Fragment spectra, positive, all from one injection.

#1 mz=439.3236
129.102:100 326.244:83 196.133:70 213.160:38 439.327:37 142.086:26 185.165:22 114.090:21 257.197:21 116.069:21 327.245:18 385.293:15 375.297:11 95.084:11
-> Tentative composition C23H43N4O4+. Another ion of the same compound would help confirm this. Confidence 0.51. RT 6.3 min.
Peak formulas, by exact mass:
  95.084: C7H11+
  114.090: C6H12NO+
  116.069: C5H10NO2+
  142.086: C7H12NO2+
  185.165: C10H21N2O+
  196.133: C11H18NO2+
  257.197: C12H25N4O2+
  385.293: C23H37N4O+ (3 H2O lost)
  439.327: C23H43N4O4+ precursor

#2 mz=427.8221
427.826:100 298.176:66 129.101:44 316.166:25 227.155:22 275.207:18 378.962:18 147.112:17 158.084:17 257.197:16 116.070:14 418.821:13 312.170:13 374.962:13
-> Fragments with one fitting formula: 116.070 C5H10NO2+. RT 6.3 min.

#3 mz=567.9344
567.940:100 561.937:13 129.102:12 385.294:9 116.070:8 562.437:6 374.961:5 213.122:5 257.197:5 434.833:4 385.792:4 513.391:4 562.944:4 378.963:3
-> Fragments with one fitting formula: 116.070 C5H10NO2+. RT 6.3 min.

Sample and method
Source: Photorhabdus or Xenorhabdus
Acquired on: impact
Preparation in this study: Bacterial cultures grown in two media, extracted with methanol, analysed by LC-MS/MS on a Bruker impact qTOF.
Extract: methanol
Material: bacterial culture extract
Method: Bruker impact qTOF LC-MS/MS
Data set: PhotoXeno Thai screen
